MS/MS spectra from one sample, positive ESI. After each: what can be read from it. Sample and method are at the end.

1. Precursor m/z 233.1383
[81.0707,7] "C6H9+ (loss of C5H12O5)"
[91.0550,12] "C7H7+ (loss of C4H14O5)"
[105.0705,7] "C8H9+ (loss of C3H12O5)"
[107.0862,13] "C8H11+ (loss of C3H10O5)"
[109.1018,28] "C8H13+ (loss of C3H8O5)"
[117.0375,10]
[118.0411,7]
[123.1174,6] "C9H15+ (loss of C2H6O5)"
[133.1016,100] "C10H13+ (loss of CH8O5)"
[151.1122,92] "C10H15O+ (loss of CH6O4)"
[161.0966,19] "C11H13O+ (loss of H8O4)"
[169.1230,19] "C10H17O2+ (loss of CH2O2 + H2O)"
[179.1073,45] "C11H15O2+ (loss of 3 H2O)"
[185.1009,6]
[186.0919,11]
[187.0961,67]
[197.1180,14] "C11H17O3+ (loss of 2 H2O)"
[215.1283,45] "C11H19O4+ (loss of H2O)"
Call: Tentatively 3-hydroxyundecanedioic acid, O=C(O)CCCCCCCC(O)CC(=O)O or a related isomer (C11H20O5, [M+H]+). (p = 0.51). Observed at 721 s.
Candidates for C11H20O5 [M+H]+, with the chance of each: 3-hydroxyundecanedioic acid, O=C(O)CCCCCCCC(O)CC(=O)O 22%; something else 78%

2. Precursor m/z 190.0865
[117.0705,2]
[131.0861,3]
[144.0812,100] "C10H10N+ (loss of CH2O2)"
[162.0556,5] "C9H8NO2+ (loss of C2H4)"
[162.0918,39] "C10H12NO+ (loss of CO)"
[171.1218,2]
[172.0399,21]
[172.0762,23] "C11H10NO+ (loss of H2O)"
[190.0866,13] "C11H12NO2+ precursor"
Call: Tentatively 2-hydroxy-1-(1H-indol-3-yl)propan-1-one, CC(O)C(=O)c1c[nH]c2ccccc12 or a related isomer (C11H11NO2, [M+H]+). (p = 0.51). Observed at 722 s.
Candidates for C11H11NO2 [M+H]+, with the chance of each: 2-hydroxy-1-(1H-indol-3-yl)propan-1-one, CC(O)C(=O)c1c[nH]c2ccccc12 29%; something else 71%

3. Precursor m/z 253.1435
[107.0861,21] "C8H11+ (loss of C6H10O4)"
[113.0603,29] "C6H9O2+ (loss of C8H12O2)"
[119.0860,21] "C9H11+ (loss of C5H10O4)"
[120.0450,100]
[123.0810,28] "C8H11O+ (loss of C6H10O3)"
[133.1018,20] "C10H13+ (loss of C4H8O4)"
[147.1173,26] "C11H15+ (loss of C3H6O4)"
[171.1174,20] "C13H15+ (loss of CH6O4)"
[175.1125,30] "C12H15O+ (loss of C2H6O3)"
[177.0554,25]
[179.0825,28]
[189.1280,34] "C13H17O+ (loss of CH2O2 + H2O)"
[193.1230,20] "C12H17O2+ (loss of C2H4O2)"
[196.0974,24]
[207.1140,28]
[207.1389,23] "C13H19O2+ (loss of CH2O2)"
[217.1230,34] "C14H17O2+ (loss of 2 H2O)"
[235.1329,32]
Call: The ion is C14H21O4+. (p = 0.97). Observed at 722 s.

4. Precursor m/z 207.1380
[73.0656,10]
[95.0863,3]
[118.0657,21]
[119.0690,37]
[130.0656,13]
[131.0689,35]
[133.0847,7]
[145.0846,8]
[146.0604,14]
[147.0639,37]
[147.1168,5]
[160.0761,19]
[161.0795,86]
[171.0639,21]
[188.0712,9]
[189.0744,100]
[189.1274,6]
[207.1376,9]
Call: Ion formula probably C13H19O2+. This scan alone may not settle the call. Some main peaks are unassigned, so the spectrum may be mixed. Observed at 723 s.

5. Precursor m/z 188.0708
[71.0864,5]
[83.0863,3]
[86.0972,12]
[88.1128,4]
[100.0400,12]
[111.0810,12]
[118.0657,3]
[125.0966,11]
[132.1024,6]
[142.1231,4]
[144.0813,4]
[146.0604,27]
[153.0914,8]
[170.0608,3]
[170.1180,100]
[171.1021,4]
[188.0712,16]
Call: The ion is C11H10NO2+. Another ion of the same compound would help confirm this. Some main peaks are unassigned, so the spectrum may be mixed. Observed at 723 s.

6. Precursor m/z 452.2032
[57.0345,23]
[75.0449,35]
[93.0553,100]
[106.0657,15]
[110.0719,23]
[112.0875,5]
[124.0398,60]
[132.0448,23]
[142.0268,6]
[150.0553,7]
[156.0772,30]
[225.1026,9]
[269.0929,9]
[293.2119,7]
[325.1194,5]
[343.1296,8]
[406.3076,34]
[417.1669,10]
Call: By mass alone: 156.0772 C6H10N3O2+, 112.0875 C5H10N3+, 110.0719 C5H8N3+, 106.0657 C7H8N+, 93.0553 C3H9O3+, 75.0449 C3H7O2+, 57.0345 C3H5O+. Formula candidates: C21H30N3O8+ (score 0.21, explains 86%). Observed at 726 s.

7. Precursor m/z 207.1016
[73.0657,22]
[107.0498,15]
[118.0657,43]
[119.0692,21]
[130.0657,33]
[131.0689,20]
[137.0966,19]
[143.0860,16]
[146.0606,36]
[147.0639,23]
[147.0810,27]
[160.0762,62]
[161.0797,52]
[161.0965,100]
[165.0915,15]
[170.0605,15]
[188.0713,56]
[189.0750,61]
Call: The ion is C12H15O3+. This scan alone may not settle the call. Some main peaks are unassigned, so the spectrum may be mixed. Observed at 727 s.

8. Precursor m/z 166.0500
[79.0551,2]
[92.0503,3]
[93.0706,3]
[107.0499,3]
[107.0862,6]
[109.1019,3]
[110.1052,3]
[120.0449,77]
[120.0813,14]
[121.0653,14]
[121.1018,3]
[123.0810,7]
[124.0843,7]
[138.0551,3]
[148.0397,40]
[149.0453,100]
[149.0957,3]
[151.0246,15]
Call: Ion C8H8NO3+, likely [M+H]+ of C8H7NO3; structure open. Some main peaks are unassigned, so the spectrum may be mixed. Observed at 727 s.

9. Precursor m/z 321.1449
[81.0707,9] "C6H9+"
[86.0972,31] "C5H12N+"
[93.0707,8] "C7H9+"
[95.0863,9] "C7H11+"
[99.0448,10] "C5H7O2+"
[109.0655,8] "C7H9O+"
[109.1020,7] "C8H13+"
[139.0507,7] "C6H7N2O2+ (loss of C10H14O3)"
[146.0606,45] "C9H8NO+ (loss of C7H13NO4)"
[162.0555,24] "C9H8NO2+ (loss of C7H13NO3)"
[190.0506,10] "C10H8NO3+ (loss of C6H13NO2)"
[257.1294,100] "C15H17N2O2+ (loss of CH2O2 + H2O)"
[258.1130,55] "C15H16NO3+ (loss of CH5NO2)"
[275.1403,15] "C15H19N2O3+ (loss of CH2O2)"
[285.1243,16] "C16H17N2O3+ (loss of 2 H2O)"
[286.1080,12] "C16H16NO4+ (loss of H2O + NH3)"
[303.1347,18] "C16H19N2O4+ (loss of H2O)"
[304.1193,61] "C16H18NO5+ (loss of NH3)"
Call: Ion C16H21N2O5+, likely [M+H]+ of C16H20N2O5; structure open. This scan alone may not settle the call. (p = 0.77). Observed at 729 s.

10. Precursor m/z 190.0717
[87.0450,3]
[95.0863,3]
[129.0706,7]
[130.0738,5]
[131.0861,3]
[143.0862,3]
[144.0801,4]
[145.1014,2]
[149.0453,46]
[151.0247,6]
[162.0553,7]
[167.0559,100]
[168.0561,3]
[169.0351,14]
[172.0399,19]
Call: Likely siloxane background ion. (p = 0.95). Observed at 730 s.

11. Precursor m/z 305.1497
[67.0552,3]
[70.0661,22] "C4H8N+"
[81.0707,8] "C6H9+"
[85.0656,5] "C5H9O+"
[86.0973,5] "C5H12N+"
[95.0863,8] "C7H11+"
[104.0536,3]
[109.1019,6] "C8H13+ (loss of C8H8N2O4)"
[116.0712,100] "C5H10NO2+ (loss of C11H11NO2)"
[120.0814,25] "C8H10N+ (loss of C8H11NO4)"
[123.1175,5] "C9H15+ (loss of C7H6N2O4)"
[128.1076,4] "C7H14NO+ (loss of C9H7NO3)"
[135.1174,3]
[146.0275,26]
[162.0919,17] "C10H12NO+ (loss of C6H9NO3)"
[215.1802,4]
[251.2016,4]
[287.1344,5]
Call: Ion C16H21N2O4+, likely [M+H]+ of C16H20N2O4; structure open. This scan alone may not settle the call. (p = 0.80). Observed at 730 s.
Candidates for C16H20N2O4 [M+H]+, with the chance of each: CCC(C)C(NC(=O)CC1C(=O)Nc2ccccc21)C(=O)O (in silico) 10%; something else 90%

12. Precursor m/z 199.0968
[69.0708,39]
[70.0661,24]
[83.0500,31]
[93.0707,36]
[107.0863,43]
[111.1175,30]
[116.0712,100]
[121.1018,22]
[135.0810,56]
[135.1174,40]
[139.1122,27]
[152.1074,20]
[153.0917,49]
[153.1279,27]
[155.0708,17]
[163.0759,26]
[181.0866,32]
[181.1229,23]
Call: Neutral losses: H2O to 181.0866, 2 H2O to 163.0759, CH2O2 to 153.0917, CH2O2 + H2O to 135.0810. By mass alone: 121.1018 C9H13+, 111.1175 C8H15+, 107.0863 C8H11+, 93.0707 C7H9+, 83.0500 C5H7O+, 70.0661 C4H8N+, 69.0708 C5H9+. Observed at 733 s.

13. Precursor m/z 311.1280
[69.0708,17] "C5H9+"
[81.0707,22] "C6H9+"
[95.0863,8] "C7H11+"
[99.0812,14] "C6H11O+"
[107.0862,10] "C8H11+"
[125.0967,12] "C8H13O+ (loss of C11H6O3)"
[211.0762,23] "C14H11O2+ (loss of C5H8O2)"
[225.0916,13] "C15H13O2+ (loss of C4H6O2)"
[237.0916,100] "C16H13O2+ (loss of C3H6O2)"
[241.0867,8] "C15H13O3+ (loss of C4H6O)"
[248.1039,11]
[249.0916,11] "C17H13O2+ (loss of C2H6O2)"
[275.1076,15] "C19H15O2+ (loss of 2 H2O)"
[275.1392,9]
[275.2014,17]
[293.1172,10]
[293.2125,10]
[311.1314,10] "C19H19O4+ precursor"
Call: Ion C19H19O4+, likely [M+H]+ of C19H18O4; structure open. (p = 0.75). Observed at 735 s.
Candidates for C19H18O4 [M+H]+, with the chance of each: O=C1C=CCCc2ccc(O)c(c2)-c2cc(ccc2O)CC1O 4%; O=C1Cc2ccc(O)c(c2)-c2cc(ccc2O)CCCC2OC12 4%; O=C1CCc2ccc(O)c(c2)-c2cc(ccc2O)CCC2OC12 4%; something else 88%

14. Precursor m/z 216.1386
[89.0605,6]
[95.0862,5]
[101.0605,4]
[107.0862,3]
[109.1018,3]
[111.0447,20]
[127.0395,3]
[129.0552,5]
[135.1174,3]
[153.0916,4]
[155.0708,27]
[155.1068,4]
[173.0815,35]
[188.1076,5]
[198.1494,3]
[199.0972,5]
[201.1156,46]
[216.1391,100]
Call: Ion formula probably C14H18NO+. Another ion of the same compound would help confirm this. Observed at 735 s.

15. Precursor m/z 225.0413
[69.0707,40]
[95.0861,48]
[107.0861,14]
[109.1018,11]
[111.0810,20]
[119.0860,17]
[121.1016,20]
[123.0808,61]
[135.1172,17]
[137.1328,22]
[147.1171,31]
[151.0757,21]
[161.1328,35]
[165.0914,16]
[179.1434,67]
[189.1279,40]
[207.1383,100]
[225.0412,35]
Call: By mass alone: 69.0707 C5H9+. Observed at 735 s.

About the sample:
Organism or sample type: Mus musculus
Mass spectrometer: Q-Exactive
Study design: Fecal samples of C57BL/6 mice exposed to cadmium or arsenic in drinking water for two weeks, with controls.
Medium: drinking water
Method: nanoLC Q-Exactive positive DDA
Material: feces
Time: 2 weeks exposure
Strain: C57BL/6
Dataset: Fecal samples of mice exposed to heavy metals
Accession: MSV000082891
